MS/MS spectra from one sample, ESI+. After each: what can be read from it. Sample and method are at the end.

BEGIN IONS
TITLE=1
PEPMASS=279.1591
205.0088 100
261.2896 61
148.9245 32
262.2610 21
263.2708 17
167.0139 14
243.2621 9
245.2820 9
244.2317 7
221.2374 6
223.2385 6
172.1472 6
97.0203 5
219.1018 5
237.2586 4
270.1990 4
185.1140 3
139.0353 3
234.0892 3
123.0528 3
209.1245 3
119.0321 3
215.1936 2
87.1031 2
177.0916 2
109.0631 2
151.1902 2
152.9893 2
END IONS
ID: Ion formula C16H23O4+; adduct and structure open. This scan alone may not settle the call. Much of the strong signal is not assigned to this ion. tR 38.5 min.

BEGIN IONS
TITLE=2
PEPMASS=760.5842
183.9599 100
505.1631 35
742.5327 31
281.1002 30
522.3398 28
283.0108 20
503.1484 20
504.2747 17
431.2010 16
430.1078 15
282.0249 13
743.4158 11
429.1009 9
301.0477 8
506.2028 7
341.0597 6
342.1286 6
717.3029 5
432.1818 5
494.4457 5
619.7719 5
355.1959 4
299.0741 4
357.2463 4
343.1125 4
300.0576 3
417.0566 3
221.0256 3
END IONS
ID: Ion formula probably C42H83NO8P+. Much of the strong signal is not assigned to this ion. tR 38.6 min.

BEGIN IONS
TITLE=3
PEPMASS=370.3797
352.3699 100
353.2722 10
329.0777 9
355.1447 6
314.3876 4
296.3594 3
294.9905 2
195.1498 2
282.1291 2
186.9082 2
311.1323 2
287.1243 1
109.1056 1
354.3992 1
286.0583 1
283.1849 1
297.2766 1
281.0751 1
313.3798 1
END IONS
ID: Neutral losses: H2O to 352.3699. Ranked ion formulas (unconfirmed): C22H48N3O+ 0.12. tR 38.8 min.

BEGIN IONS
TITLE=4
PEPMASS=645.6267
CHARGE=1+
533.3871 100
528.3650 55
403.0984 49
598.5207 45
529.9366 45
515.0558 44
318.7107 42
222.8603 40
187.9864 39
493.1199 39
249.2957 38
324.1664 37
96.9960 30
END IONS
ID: Ion formula probably C40H82N2NaO2+. This ion alone may not settle the call. tR 38.9 min.

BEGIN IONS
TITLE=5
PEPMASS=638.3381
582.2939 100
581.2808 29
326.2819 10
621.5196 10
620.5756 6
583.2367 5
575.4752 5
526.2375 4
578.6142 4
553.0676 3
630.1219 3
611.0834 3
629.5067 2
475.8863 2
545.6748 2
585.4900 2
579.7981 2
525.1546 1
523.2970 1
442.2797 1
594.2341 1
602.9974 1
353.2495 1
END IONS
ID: Ranked ion formulas (unconfirmed): C29H52NO14+ 0.35. tR 39.0 min.

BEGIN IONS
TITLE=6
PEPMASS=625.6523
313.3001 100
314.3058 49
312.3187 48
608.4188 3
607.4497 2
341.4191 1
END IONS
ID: Ion formula probably C40H83N2O2+. The selected precursor is its M+2 isotope peak. tR 39.0 min.

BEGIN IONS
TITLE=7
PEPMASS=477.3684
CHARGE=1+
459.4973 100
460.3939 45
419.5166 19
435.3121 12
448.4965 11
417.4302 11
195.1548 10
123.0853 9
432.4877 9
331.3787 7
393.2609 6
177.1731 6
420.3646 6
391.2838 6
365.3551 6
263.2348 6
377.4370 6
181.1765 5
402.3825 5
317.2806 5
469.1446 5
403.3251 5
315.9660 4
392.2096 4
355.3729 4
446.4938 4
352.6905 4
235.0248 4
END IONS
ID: Ion formula probably C28H49N2O4+. This scan alone may not settle the call. tR 39.0 min.

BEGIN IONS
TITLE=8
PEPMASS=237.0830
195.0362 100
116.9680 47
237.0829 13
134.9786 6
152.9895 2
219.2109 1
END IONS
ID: Reads as calcium adduct ion (CaC8H21O3S+). Estimated probability 0.93. tR 39.1 min.

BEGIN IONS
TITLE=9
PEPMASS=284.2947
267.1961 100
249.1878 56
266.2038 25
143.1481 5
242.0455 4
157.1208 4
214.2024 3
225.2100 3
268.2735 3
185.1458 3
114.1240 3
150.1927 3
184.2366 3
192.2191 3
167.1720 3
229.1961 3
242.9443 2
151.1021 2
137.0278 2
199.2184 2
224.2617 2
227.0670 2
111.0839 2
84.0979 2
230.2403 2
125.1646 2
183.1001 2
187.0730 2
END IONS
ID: Ion formula probably C18H38NO+. tR 39.2 min.

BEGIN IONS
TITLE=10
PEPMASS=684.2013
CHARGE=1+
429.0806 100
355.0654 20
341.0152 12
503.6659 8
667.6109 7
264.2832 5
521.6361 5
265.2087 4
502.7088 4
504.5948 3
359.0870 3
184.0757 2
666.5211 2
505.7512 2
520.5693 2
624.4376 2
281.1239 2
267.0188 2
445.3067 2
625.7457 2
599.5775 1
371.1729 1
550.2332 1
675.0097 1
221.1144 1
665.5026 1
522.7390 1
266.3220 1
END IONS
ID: Likely siloxane background ion. This scan alone may not settle the call. Estimated probability 0.93. tR 39.2 min.

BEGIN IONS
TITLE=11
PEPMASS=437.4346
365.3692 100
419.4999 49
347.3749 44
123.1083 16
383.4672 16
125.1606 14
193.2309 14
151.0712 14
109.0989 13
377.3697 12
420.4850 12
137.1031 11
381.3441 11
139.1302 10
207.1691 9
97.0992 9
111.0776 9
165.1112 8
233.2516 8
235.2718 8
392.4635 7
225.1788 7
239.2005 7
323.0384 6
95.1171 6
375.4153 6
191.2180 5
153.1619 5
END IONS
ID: Ion formula C29H57O2+; adduct and structure open. This scan alone may not settle the call. Much of the strong signal is not assigned to this ion. tR 39.3 min.

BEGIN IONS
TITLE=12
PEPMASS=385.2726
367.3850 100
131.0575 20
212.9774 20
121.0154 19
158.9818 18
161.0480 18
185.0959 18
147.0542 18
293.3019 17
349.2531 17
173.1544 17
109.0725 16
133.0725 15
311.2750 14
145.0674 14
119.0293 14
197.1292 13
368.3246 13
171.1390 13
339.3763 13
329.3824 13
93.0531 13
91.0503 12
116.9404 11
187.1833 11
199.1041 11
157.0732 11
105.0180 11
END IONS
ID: Ion formula probably C25H37O3+. This scan alone may not settle the call. Much of the strong signal is not assigned to this ion. tR 39.3 min.

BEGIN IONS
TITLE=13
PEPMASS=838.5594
509.2557 100 C26H40NO7P+•
653.6965 91
437.2776 55 C24H39NO6+•
620.4225 44 C36H61O6P+•
820.6709 41
779.5424 38
463.2390 25
602.5982 20
753.5840 19
511.2693 17
780.6905 17
447.3380 17
669.6179 14 C45H81O3+
483.2182 13
738.3998 11
402.3063 11
743.0065 10
790.6274 10
621.4435 9
756.7023 9
603.4067 8
588.5306 8
772.4566 8
754.3871 8
455.2978 8
782.7140 8
569.3212 7
600.3834 7
END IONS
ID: Ion formula probably C46H81NO10P+. Class: Glycerophospholipids. Estimated probability 0.74. tR 39.3 min.

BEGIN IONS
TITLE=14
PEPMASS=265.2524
265.2526 100 C18H33O+ (precursor)
222.9771 19
247.2424 18 C18H31+ (H2O lost)
223.9783 13
97.1010 11 C7H13+
95.0853 9 C7H11+
109.1011 7 C8H13+
135.1170 6 C10H15+
111.1169 6 C8H15+
149.1328 6 C11H17+
121.1012 6 C9H13+
123.1170 4 C9H15+
111.0803 4 C7H11O+
163.1482 4 C12H19+
137.1325 3 C10H17+
97.0647 3 C6H9O+
191.1799 2 C14H23+ (C4H10O lost)
151.1482 2 C11H19+
177.1642 2 C13H21+ (C5H12O lost)
125.0960 2 C8H13O+
107.0855 2 C8H11+
165.1637 2 C12H21+
139.1119 2 C9H15O+
224.9792 1
93.0694 1 C7H9+
207.1245 1
153.1276 1 C10H17O+
206.1401 1
END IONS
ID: Ion formula C18H33O+; adduct and structure open. Class: Fatty Acyls. Estimated probability 1.00. tR 39.4 min.

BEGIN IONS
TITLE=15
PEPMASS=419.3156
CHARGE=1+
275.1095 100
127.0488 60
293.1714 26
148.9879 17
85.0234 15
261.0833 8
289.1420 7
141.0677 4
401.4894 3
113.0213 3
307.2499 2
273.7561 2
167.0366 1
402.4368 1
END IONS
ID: Ion formula probably C26H43O4+. This scan alone may not settle the call. Much of the strong signal is not assigned to this ion. tR 39.5 min.

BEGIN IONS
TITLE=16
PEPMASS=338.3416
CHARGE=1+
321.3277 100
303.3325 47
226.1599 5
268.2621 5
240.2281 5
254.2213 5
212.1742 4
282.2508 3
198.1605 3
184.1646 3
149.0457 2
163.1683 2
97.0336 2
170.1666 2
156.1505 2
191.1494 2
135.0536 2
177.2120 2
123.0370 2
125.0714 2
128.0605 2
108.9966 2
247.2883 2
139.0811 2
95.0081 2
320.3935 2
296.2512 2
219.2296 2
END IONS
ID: Ion formula C22H44NO+; adduct and structure open. This scan alone may not settle the call. Much of the strong signal is not assigned to this ion. tR 39.5 min.

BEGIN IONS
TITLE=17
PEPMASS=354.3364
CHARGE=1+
284.3312 100 C19H42N+ (C3H2O2 lost)
103.0752 6 C5H11O2+
102.0548 3
285.0091 1
END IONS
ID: Ion C22H44NO2+, likely [M+H]+ of C22H43NO2; structure open. Estimated probability 0.73. tR 39.6 min.

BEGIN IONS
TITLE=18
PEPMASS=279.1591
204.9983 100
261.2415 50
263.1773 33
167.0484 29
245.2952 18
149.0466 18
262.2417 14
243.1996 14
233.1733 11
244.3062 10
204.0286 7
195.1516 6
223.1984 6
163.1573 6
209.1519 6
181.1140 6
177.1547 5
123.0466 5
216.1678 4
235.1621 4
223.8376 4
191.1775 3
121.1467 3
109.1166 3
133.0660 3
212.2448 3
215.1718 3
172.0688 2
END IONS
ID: Ion formula C16H23O4+; adduct and structure open. This scan alone may not settle the call. Much of the strong signal is not assigned to this ion. tR 39.6 min.

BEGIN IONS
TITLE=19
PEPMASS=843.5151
505.2570 100
459.2891 31
825.5745 10
407.3167 7 C25H43O4+
507.3518 2
487.3939 1
457.3167 1
339.2894 1
END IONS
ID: Ion C46H77NaO10P+, likely [M+Na]+ of C46H77O10P; structure open. Class: Glycerophospholipids. This scan alone may not settle the call. Estimated probability 0.75. tR 39.7 min.

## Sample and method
Species: Homo sapiens
Mass spectrometer: LTQ Orbitrap Velos
Material: Calu-3 2B4 cells
Time: 12 hours
Treatment: icMERS-CoV infection
Method: lipidomics, positive mode
Data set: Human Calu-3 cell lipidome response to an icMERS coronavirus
